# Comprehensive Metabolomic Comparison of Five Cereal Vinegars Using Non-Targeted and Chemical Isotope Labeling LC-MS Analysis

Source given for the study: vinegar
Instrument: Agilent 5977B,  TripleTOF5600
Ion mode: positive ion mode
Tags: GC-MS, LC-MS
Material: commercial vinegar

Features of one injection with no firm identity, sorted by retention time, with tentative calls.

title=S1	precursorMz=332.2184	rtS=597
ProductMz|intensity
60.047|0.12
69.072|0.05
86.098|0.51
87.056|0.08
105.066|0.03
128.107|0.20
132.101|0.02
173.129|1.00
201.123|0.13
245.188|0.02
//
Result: Tentatively Ser-Ile-Leu, CCC(C)C(NC(=O)C(N)CO)C(=O)NC(CC(C)C)C(=O)O or a related isomer (C15H29N3O5, [M+H]+). Class: Carboxylic acids and derivatives.
Ranked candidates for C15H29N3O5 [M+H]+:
- Ser-Ile-Ile, CCC(C)C(NC(=O)C(NC(=O)C(N)CO)C(C)CC)C(=O)O (0.16)
- Ser-Ile-Leu, CCC(C)C(NC(=O)C(N)CO)C(=O)NC(CC(C)C)C(=O)O (0.10)
- Ser-Leu-Leu, CC(C)CC(NC(=O)C(CC(C)C)NC(=O)C(N)CO)C(=O)O (0.04)
- Ser-Leu-Ile, CCC(C)C(NC(=O)C(CC(C)C)NC(=O)C(N)CO)C(=O)O (0.04)
- other (0.66)
Peak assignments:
- 201.123: C9H17N2O3+
- 173.129: C8H17N2O2+
- 128.107: C7H14NO+
- 87.056: C3H7N2O+
- 86.098: C5H12N+

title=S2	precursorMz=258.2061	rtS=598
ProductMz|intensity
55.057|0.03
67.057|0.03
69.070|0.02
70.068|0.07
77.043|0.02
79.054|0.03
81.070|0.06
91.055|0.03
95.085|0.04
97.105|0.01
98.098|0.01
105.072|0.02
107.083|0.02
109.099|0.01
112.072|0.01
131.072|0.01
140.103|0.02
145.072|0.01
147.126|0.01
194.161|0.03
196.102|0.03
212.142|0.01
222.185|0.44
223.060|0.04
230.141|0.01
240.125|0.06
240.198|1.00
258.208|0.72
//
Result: The ion is C14H28NO3+. A better scan would help confirm this.

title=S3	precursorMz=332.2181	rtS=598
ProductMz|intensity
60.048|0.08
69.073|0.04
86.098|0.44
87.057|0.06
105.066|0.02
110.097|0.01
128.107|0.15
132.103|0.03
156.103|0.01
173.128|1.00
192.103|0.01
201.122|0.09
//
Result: Tentatively Ser-Ile-Leu, CCC(C)C(NC(=O)C(N)CO)C(=O)NC(CC(C)C)C(=O)O or a related isomer (C15H29N3O5, [M+H]+).
Ranked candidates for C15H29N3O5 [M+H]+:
- Ser-Ile-Ile, CCC(C)C(NC(=O)C(NC(=O)C(N)CO)C(C)CC)C(=O)O (0.16)
- Ser-Ile-Leu, CCC(C)C(NC(=O)C(N)CO)C(=O)NC(CC(C)C)C(=O)O (0.10)
- Ser-Leu-Leu, CC(C)CC(NC(=O)C(CC(C)C)NC(=O)C(N)CO)C(=O)O (0.04)
- Ser-Leu-Ile, CCC(C)C(NC(=O)C(CC(C)C)NC(=O)C(N)CO)C(=O)O (0.04)
- other (0.66)
Peak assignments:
- 201.122: C9H17N2O3+
- 173.128: C8H17N2O2+
- 128.107: C7H14NO+

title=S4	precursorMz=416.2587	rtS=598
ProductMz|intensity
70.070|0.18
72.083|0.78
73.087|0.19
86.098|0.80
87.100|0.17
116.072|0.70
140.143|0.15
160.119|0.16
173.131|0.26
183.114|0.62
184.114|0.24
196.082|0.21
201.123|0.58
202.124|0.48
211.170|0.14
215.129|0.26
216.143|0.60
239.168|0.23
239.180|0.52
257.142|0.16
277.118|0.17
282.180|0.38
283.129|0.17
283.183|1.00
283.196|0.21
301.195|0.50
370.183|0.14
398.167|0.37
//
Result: Likely formula C19H34N4O6 ([M+H]+, ion C19H35N4O6+). The selected precursor is its M+1 isotope peak.

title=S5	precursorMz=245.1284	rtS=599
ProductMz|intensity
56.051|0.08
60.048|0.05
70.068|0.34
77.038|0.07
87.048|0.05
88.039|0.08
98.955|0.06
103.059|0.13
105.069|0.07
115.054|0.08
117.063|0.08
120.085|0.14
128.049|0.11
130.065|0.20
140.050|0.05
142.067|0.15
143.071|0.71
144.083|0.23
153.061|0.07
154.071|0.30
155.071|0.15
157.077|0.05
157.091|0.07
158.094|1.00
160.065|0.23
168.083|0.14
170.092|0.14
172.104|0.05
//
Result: Likely formula C14H16N2O2 ([M+H]+, ion C14H17N2O2+). Much of the strong signal is not assigned to this ion.

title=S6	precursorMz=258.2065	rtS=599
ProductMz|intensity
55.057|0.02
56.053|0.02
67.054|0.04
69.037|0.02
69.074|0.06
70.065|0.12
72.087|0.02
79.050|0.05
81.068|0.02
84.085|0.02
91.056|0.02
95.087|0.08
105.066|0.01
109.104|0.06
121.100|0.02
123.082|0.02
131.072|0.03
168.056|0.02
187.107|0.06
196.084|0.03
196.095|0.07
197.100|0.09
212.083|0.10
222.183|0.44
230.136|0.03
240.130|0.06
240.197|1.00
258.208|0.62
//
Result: Likely formula C14H27NO3 ([M+H]+, ion C14H28NO3+). A better scan would help confirm this.
Peak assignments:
- 258.208: C14H28NO3+ (precursor)
- 240.197: C14H26NO2+ (H2O lost)
- 95.087: C7H11+
- 70.065: C4H8N+

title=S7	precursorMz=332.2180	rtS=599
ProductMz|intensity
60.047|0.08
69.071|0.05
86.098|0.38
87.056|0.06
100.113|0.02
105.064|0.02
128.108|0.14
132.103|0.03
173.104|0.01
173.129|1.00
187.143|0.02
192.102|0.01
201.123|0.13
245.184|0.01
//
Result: Likely formula C15H29N3O5 ([M+H]+, ion C15H30N3O5+). A better scan would help confirm this.
Ranked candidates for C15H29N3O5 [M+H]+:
- Ile-Ser-Ile, CCC(C)C(N)C(=O)NC(CO)C(=O)NC(C(=O)O)C(C)CC (0.10)
- Leu-Ser-Leu, CC(C)CC(N)C(=O)NC(CO)C(=O)NC(CC(C)C)C(=O)O (0.05)
- Ile-Ser-Leu, CCC(C)C(N)C(=O)NC(CO)C(=O)NC(CC(C)C)C(=O)O (0.04)
- Leu-Ser-Ile, CCC(C)C(NC(=O)C(CO)NC(=O)C(N)CC(C)C)C(=O)O (0.04)
- other (0.77)
Peak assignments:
- 201.123: C9H17N2O3+
- 173.129: C8H17N2O2+
- 87.056: C3H7N2O+

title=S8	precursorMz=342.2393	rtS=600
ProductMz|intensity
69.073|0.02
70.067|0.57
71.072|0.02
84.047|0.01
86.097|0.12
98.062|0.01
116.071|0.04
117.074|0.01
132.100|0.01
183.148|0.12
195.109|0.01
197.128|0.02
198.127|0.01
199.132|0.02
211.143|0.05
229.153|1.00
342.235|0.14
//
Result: The ion is C17H32N3O4+. Another ion of the same compound would help confirm this.

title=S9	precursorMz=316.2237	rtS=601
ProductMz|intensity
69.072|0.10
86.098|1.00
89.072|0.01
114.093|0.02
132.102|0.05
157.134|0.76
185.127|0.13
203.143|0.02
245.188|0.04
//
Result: Likely formula C15H29N3O4 ([M+H]+, ion C15H30N3O4+). Much of the strong signal is not assigned to this ion.

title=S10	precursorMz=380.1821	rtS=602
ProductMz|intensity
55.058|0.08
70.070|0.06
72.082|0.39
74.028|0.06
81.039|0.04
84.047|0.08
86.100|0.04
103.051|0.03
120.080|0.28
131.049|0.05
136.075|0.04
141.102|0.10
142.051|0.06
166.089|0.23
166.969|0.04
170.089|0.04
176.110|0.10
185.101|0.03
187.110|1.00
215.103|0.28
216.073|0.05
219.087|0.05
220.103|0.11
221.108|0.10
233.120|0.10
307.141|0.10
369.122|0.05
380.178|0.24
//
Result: Likely formula C18H25N3O6 ([M+H]+, ion C18H26N3O6+).
Ranked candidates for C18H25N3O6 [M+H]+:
- Asp-Val-Phe, CC(C)C(NC(=O)C(N)CC(=O)O)C(=O)NC(Cc1ccccc1)C(=O)O (0.38)
- Val-Asp-Phe, CC(C)C(N)C(=O)NC(CC(=O)O)C(=O)NC(Cc1ccccc1)C(=O)O (0.15)
- other (0.47)
Peak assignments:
- 380.178: C18H26N3O6+ (precursor)
- 221.108: C15H13N2+
- 219.087: C9H15O6+
- 215.103: C9H15N2O4+
- 187.110: C11H13N3+•
- 142.051: C6H8NO3+
- 141.102: C7H13N2O+
- 131.049: C9H7O+
- 120.080: C8H10N+
- 72.082: C4H10N+

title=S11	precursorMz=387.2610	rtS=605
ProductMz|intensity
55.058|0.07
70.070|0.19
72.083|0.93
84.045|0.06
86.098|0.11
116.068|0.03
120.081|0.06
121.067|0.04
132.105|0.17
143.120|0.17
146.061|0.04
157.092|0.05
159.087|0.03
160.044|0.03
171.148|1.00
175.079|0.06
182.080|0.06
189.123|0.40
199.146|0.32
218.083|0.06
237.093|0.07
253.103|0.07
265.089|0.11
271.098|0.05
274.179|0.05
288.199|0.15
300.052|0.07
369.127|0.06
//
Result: Tentative composition C18H35N4O5+. A better scan would help confirm this.

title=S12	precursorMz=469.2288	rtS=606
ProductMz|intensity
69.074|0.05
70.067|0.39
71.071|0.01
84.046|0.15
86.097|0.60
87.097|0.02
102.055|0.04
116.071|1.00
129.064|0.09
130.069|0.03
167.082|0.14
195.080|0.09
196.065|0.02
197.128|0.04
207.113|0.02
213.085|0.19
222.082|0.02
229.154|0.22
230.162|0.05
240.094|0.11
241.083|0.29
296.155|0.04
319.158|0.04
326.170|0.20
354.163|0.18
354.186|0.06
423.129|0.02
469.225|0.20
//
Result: Likely formula C21H32N4O8 ([M+H]+, ion C21H33N4O8+).
Ranked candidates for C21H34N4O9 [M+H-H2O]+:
- CCC(C)C(NC(=O)C(CCC(=O)O)NC(=O)C(N)CCC(=O)O)C(=O)N1CCCC1C(=O)O (in silico) (0.14)
- other (0.86)
Peak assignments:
- 469.225: C21H33N4O8+ (precursor)
- 354.186: C13H28N3O8+
- 354.163: C16H24N3O6+
- 326.170: C15H24N3O5+
- 241.083: C10H13N2O5+
- 229.154: C11H21N2O3+
- 195.080: C14H11O+
- 167.082: C8H11N2O2+
- 116.071: C5H10NO2+
- 102.055: C4H8NO2+
- 86.097: C5H12N+

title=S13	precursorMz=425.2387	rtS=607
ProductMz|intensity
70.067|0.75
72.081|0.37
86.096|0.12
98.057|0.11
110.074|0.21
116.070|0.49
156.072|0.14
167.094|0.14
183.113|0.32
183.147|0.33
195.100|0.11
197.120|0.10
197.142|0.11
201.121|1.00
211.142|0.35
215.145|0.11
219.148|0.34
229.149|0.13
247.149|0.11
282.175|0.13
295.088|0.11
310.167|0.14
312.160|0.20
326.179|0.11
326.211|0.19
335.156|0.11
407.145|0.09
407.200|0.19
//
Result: The ion is C20H33N4O6+. A better scan would help confirm this.

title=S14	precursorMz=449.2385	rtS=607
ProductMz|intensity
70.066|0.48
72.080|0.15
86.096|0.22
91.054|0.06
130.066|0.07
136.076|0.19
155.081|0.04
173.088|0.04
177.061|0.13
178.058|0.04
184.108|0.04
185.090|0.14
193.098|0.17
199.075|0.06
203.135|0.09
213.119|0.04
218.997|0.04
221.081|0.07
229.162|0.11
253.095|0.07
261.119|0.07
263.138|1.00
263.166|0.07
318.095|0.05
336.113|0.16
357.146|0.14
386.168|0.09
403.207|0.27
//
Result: Tentative composition C22H33N4O6+.
Ranked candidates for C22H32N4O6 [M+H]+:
- CC(C)CC(NC(=O)C1CCCN1C(=O)C(N)Cc1ccc(O)cc1)C(=O)NCC(=O)O (0.07)
- CCC(C)C(NC(=O)CNC(=O)C1CCCN1C(=O)C(N)Cc1ccc(O)cc1)C(=O)O (0.07)
- CC(C)C(N)C(=O)NC(CO)C(=O)N1CCCC1C(=O)NC(Cc1ccccc1)C(=O)O (in silico) (0.04)
- other (0.82)
Peak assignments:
- 386.168: C20H24N3O5+ (C2H9NO lost)
- 357.146: C19H21N2O5+ (C3H12N2O lost)
- 263.138: C14H19N2O3+
- 261.119: C9H17N4O5+
- 213.119: C5H17N4O5+
- 199.075: C13H11O2+
- 193.098: C10H13N2O2+
- 184.108: C8H14N3O2+
- 177.061: C4H9N4O4+
- 136.076: C8H10NO+
- 130.066: C9H8N+
- 91.054: C7H7+
- 86.096: C5H12N+
- 72.080: C4H10N+

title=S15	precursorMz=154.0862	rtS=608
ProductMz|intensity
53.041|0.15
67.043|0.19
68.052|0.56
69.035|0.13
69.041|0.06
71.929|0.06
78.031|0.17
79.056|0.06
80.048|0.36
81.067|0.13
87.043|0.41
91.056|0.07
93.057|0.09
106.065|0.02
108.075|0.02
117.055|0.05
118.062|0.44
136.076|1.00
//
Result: The ion is C8H12NO2+. Another ion of the same compound would help confirm this.

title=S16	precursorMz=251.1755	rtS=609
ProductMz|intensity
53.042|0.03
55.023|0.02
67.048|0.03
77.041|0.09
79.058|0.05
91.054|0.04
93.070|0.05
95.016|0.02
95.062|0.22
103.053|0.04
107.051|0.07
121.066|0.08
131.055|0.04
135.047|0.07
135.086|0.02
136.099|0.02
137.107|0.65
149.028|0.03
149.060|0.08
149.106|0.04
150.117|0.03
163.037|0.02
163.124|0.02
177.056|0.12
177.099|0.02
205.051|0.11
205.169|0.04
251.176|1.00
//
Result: By mass alone: 137.107 C8H13N2+, 93.070 C7H9+, 91.054 C7H7+.

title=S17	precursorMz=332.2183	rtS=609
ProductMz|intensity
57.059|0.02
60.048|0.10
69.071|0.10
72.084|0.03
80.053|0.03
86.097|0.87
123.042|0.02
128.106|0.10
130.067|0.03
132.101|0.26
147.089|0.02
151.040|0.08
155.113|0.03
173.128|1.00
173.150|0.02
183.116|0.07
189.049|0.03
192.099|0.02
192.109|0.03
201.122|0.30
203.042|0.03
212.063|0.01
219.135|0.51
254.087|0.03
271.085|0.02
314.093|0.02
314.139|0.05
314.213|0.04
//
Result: Tentatively Leu-Ser-Ile, CCC(C)C(NC(=O)C(CO)NC(=O)C(N)CC(C)C)C(=O)O or a related isomer (C15H29N3O5, [M+H]+).
Ranked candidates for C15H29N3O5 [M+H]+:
- Ile-Ser-Ile, CCC(C)C(N)C(=O)NC(CO)C(=O)NC(C(=O)O)C(C)CC (0.11)
- Leu-Ser-Leu, CC(C)CC(N)C(=O)NC(CO)C(=O)NC(CC(C)C)C(=O)O (0.06)
- Ile-Ser-Leu, CCC(C)C(N)C(=O)NC(CO)C(=O)NC(CC(C)C)C(=O)O (0.04)
- Leu-Ser-Ile, CCC(C)C(NC(=O)C(CO)NC(=O)C(N)CC(C)C)C(=O)O (0.04)
- other (0.75)
Peak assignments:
- 219.135: C9H19N2O4+
- 183.116: C14H15+
- 173.128: C8H17N2O2+
- 132.101: C6H14NO2+
- 128.106: C7H14NO+
- 86.097: C5H12N+

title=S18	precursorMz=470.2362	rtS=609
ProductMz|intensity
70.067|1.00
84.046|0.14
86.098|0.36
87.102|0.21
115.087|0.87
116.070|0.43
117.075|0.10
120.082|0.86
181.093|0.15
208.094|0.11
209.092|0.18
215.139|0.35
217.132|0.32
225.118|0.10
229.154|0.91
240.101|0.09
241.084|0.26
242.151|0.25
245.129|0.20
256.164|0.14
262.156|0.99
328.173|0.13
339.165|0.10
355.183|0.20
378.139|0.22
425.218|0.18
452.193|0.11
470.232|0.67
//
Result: Tentative composition C21H33N4O8+. The selected precursor is its M+1 isotope peak.

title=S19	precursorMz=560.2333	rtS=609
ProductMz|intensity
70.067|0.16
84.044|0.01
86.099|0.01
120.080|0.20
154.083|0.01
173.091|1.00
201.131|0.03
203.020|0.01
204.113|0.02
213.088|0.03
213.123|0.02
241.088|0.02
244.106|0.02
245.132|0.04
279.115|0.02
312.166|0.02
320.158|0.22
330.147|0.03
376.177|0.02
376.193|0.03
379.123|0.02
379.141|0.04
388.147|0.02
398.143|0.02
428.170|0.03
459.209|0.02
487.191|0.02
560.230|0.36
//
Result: Likely formula C26H33N5O9 ([M+H]+, ion C26H34N5O9+).
Ranked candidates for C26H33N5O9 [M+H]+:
- O=C(O)CCC(NC(=O)C1CCC(=O)N1)C(=O)NC(Cc1ccccc1)C(=O)N1CCCC1C(=O)NCC(=O)O (in silico) (0.21)
- other (0.79)
Peak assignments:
- 560.230: C26H34N5O9+ (precursor)
- 173.091: C7H13N2O3+
- 120.080: C8H10N+
